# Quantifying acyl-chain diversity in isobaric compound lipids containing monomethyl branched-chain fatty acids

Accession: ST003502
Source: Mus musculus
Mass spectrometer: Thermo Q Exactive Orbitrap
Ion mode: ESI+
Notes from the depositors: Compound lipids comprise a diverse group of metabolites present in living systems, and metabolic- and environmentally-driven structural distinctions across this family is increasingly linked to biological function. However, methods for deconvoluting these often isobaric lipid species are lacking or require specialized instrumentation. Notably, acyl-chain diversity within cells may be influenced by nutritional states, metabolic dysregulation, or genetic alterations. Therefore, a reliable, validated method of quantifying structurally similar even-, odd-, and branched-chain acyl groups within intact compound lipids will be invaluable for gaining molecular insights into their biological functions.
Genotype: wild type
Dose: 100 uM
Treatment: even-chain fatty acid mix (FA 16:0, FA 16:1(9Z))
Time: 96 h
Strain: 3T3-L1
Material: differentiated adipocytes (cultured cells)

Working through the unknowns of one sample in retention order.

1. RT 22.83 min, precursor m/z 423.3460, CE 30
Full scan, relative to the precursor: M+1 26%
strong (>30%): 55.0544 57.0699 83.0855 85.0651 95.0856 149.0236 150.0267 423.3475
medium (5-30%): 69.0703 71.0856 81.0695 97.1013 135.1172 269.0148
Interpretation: Best ion formula, uncertain: C26H47O4+. (p = 0.70).
Peaks: 55.0544: C4H7+ | 57.0699: C4H9+ | 69.0703: C5H9+ | 71.0856: C5H11+ | 81.0695: C6H9+ | 83.0855: C6H11+ | 85.0651: C5H9O+ | 95.0856: C7H11+ | 97.1013: C7H13+ | 135.1172: C10H15+ | 423.3475: C26H47O4+ precursor

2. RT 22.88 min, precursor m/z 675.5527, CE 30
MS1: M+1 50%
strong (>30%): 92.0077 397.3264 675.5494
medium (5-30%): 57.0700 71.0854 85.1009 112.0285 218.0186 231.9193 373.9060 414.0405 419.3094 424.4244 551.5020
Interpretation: Best ion formula, uncertain: C40H76NaO6+. This scan alone may not settle the call. (p = 0.73).
Peaks: 57.0700: C4H9+ | 71.0854: C5H11+ | 85.1009: C6H13+ | 397.3264: C22H46NaO4+ | 551.5020: C35H67O4+ (C5H9NaO2 lost) | 675.5494: C40H76NaO6+ precursor

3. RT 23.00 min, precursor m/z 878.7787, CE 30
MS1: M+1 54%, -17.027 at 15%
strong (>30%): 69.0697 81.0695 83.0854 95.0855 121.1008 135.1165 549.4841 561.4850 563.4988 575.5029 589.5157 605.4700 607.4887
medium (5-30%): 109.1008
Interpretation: By mass alone: 135.1165 C10H15+, 121.1008 C9H13+, 109.1008 C8H13+, 95.0855 C7H11+, 83.0854 C6H11+, 81.0695 C6H9+, 69.0697 C5H9+.

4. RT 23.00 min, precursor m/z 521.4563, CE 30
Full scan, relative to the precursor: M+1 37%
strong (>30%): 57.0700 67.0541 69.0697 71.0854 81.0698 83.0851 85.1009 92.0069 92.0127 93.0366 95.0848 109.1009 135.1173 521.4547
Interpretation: Ion C33H61O4+, likely [M+H-H2O]+ of C33H62O5; structure open. Class: Glycerolipids. (p = 0.84).
Peaks: 57.0700: C4H9+ | 67.0541: C5H7+ | 69.0697: C5H9+ | 71.0854: C5H11+ | 81.0698: C6H9+ | 83.0851: C6H11+ | 85.1009: C6H13+ | 95.0848: C7H11+ | 109.1009: C8H13+ | 135.1173: C10H15+ | 521.4547: C33H61O4+ precursor

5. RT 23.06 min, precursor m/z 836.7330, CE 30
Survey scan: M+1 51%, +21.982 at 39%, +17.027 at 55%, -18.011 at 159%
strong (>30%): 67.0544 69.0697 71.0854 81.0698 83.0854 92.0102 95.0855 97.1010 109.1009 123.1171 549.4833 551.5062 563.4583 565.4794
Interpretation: Best ion formula, uncertain: C51H98NO7+. Class: Glycerolipids. (p = 0.90).
Peaks: 67.0544: C5H7+ | 69.0697: C5H9+ | 71.0854: C5H11+ | 81.0698: C6H9+ | 83.0854: C6H11+ | 95.0855: C7H11+ | 97.1010: C7H13+ | 109.1009: C8H13+ | 123.1171: C9H15+ | 565.4794: C35H65O5+

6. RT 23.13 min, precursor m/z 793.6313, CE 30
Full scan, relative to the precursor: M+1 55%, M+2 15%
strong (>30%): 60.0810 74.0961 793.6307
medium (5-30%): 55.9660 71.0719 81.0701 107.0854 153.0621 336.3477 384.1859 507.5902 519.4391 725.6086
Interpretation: Composition C49H86NaO6+; not identified further. This ion alone may not settle the call. Much of the strong signal is not assigned to this ion.

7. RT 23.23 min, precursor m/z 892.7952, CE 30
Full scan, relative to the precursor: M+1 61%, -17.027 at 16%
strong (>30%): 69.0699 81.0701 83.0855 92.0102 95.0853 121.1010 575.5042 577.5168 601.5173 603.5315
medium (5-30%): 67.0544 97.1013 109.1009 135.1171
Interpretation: Best ion formula, uncertain: C55H106NO7+. (p = 0.81).
Peaks: 67.0544: C5H7+ | 69.0699: C5H9+ | 81.0701: C6H9+ | 83.0855: C6H11+ | 95.0853: C7H11+ | 97.1013: C7H13+ | 109.1009: C8H13+ | 121.1010: C9H13+ | 135.1171: C10H15+ | 577.5168: C37H69O4+ | 603.5315: C39H71O4+

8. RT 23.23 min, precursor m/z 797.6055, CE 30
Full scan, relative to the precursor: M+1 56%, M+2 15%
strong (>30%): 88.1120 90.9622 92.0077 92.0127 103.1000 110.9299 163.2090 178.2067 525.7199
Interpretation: Composition C48H86KO6+; not identified further. This ion alone may not settle the call. Much of the strong signal is not assigned to this ion.

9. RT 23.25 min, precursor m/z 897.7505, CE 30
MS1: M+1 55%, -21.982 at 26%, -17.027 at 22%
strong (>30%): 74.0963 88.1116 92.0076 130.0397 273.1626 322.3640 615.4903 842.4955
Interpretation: Best ion formula, uncertain: C55H102NaO7+. This ion alone may not settle the call.

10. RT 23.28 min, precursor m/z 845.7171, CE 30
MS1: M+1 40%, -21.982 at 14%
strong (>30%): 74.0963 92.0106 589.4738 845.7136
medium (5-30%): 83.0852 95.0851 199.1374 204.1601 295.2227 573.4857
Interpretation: Best ion formula, uncertain: C51H98NaO7+.
Peaks: 83.0852: C6H11+ | 95.0851: C7H11+ | 295.2227: C16H32NaO3+ | 573.4857: C35H66NaO4+ | 845.7136: C51H98NaO7+ precursor

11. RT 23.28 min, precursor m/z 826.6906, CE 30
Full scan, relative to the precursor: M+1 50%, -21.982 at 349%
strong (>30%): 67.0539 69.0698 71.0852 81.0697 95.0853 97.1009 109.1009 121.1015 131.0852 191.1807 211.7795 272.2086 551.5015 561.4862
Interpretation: Best ion formula, uncertain: C52H92NO6+.
Peaks: 67.0539: C5H7+ | 69.0698: C5H9+ | 71.0852: C5H11+ | 81.0697: C6H9+ | 95.0853: C7H11+ | 97.1009: C7H13+ | 109.1009: C8H13+ | 121.1015: C9H13+ | 131.0852: C10H11+ | 551.5015: C35H67O4+ | 561.4862: C36H65O4+

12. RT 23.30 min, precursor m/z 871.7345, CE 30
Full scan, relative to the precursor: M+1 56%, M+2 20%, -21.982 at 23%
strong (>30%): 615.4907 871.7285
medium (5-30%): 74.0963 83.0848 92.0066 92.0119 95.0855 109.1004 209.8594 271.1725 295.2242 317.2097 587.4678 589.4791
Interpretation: Composition C53H100NaO7+; not identified further. This ion alone may not settle the call.

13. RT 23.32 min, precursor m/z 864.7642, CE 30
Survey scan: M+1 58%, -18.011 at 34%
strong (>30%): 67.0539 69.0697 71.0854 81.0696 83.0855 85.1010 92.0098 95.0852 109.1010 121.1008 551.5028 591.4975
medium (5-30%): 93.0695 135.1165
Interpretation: Ion C53H102NO7+, likely [M+NH4]+ of C53H98O7; structure open. Class: Glycerolipids. This scan alone may not settle the call. (p = 0.85).
Peaks: 67.0539: C5H7+ | 69.0697: C5H9+ | 71.0854: C5H11+ | 81.0696: C6H9+ | 83.0855: C6H11+ | 85.1010: C6H13+ | 93.0695: C7H9+ | 95.0852: C7H11+ | 109.1010: C8H13+ | 121.1008: C9H13+ | 135.1165: C10H15+ | 551.5028: C35H67O4+ | 591.4975: C37H67O5+

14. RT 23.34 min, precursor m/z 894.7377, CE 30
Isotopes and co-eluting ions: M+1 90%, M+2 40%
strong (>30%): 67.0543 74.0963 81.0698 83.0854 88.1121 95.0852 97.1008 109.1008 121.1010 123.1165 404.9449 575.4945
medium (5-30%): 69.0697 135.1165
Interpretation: By mass alone: 135.1165 C10H15+, 123.1165 C9H15+, 121.1010 C9H13+, 109.1008 C8H13+, 97.1008 C7H13+, 95.0852 C7H11+, 88.1121 C5H14N+, 83.0854 C6H11+, 81.0698 C6H9+, 74.0963 C4H12N+, 69.0697 C5H9+, 67.0543 C5H7+.

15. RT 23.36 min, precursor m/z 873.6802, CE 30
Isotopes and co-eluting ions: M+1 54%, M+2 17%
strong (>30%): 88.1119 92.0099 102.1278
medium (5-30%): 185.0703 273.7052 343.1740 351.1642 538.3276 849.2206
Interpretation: By mass alone: 102.1278 C6H16N+, 88.1119 C5H14N+.

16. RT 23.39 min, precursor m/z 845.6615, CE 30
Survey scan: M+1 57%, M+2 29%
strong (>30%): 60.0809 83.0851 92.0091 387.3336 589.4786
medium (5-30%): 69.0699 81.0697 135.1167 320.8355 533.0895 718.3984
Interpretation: Best ion formula, uncertain: C53H90NaO6+. This ion alone may not settle the call.

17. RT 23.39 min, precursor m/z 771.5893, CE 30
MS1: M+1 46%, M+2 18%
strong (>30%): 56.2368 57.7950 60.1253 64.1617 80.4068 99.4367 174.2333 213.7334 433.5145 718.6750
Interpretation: Composition C46H84KO6+; not identified further. This ion alone may not settle the call. Much of the strong signal is not assigned to this ion.

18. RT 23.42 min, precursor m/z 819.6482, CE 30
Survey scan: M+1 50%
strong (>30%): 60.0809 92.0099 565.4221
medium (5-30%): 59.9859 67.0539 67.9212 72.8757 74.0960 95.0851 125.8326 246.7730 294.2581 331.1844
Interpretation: Best ion formula, uncertain: C51H88NaO6+. This ion alone may not settle the call.

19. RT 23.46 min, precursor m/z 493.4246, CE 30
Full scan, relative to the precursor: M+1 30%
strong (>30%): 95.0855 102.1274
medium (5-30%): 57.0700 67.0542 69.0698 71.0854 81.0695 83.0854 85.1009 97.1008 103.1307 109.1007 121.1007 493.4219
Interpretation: Composition C31H57O4+; not identified further. May be an in-source fragment. (p = 0.92).
Peaks: 57.0700: C4H9+ | 67.0542: C5H7+ | 69.0698: C5H9+ | 71.0854: C5H11+ | 81.0695: C6H9+ | 83.0854: C6H11+ | 85.1009: C6H13+ | 95.0855: C7H11+ | 97.1008: C7H13+ | 109.1007: C8H13+ | 121.1007: C9H13+ | 493.4219: C31H57O4+ precursor

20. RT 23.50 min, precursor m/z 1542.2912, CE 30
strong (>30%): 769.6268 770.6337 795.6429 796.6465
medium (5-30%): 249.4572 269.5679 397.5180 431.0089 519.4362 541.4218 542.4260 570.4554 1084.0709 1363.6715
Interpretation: Best ion formula, uncertain: C98H173O12+. This ion alone may not settle the call. Much of the strong signal is not assigned to this ion.

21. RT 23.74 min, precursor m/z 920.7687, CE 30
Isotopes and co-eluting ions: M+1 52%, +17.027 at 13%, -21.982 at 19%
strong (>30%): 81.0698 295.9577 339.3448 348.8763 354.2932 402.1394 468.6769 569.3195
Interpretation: Best ion formula, uncertain: C59H102NO6+. Much of the strong signal is not assigned to this ion.

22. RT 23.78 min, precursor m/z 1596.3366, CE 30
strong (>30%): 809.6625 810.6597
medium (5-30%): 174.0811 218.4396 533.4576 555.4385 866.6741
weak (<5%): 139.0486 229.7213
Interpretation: Composition C100H180NaO12+; not identified further. This ion alone may not settle the call. Much of the strong signal is not assigned to this ion.

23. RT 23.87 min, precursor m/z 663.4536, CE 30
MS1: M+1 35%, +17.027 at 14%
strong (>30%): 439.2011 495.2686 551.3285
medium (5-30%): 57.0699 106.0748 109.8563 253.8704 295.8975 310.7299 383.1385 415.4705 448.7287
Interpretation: Composition C42H64O4P+; not identified further. This scan alone may not settle the call.

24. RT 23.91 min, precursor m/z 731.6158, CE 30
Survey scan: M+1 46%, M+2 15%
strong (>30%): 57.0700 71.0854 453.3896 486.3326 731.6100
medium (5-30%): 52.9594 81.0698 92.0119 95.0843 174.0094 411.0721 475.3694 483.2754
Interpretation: Composition C44H84NaO6+; not identified further. This ion alone may not settle the call.

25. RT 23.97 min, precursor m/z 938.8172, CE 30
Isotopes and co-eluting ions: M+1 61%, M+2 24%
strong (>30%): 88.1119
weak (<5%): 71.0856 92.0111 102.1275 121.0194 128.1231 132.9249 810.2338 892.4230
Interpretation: Best ion formula, uncertain: C60H108NO6+. (p = 0.72)

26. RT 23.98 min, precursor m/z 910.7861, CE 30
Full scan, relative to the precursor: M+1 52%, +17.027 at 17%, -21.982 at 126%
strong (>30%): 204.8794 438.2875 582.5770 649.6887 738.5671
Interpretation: Best ion formula, uncertain: C58H104NO6+. This scan alone may not settle the call.

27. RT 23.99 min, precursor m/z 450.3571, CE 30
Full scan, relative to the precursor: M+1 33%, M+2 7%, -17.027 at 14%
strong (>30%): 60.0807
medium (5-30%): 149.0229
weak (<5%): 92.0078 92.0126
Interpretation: Composition C27H48NO4+; not identified further. This scan alone may not settle the call. (p = 0.91).
Peaks: 60.0807: C3H10N+ | 149.0229: C8H5O3+

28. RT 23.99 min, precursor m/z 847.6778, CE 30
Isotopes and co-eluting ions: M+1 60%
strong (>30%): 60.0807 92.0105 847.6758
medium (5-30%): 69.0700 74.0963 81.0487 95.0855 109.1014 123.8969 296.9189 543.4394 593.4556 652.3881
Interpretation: Composition C53H92NaO6+; not identified further. This ion alone may not settle the call.

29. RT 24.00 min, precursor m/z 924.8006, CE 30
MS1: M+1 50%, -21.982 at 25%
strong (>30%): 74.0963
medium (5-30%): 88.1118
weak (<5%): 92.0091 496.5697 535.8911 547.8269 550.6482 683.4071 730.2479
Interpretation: Best ion formula, uncertain: C59H106NO6+. This scan alone may not settle the call. (p = 0.87)
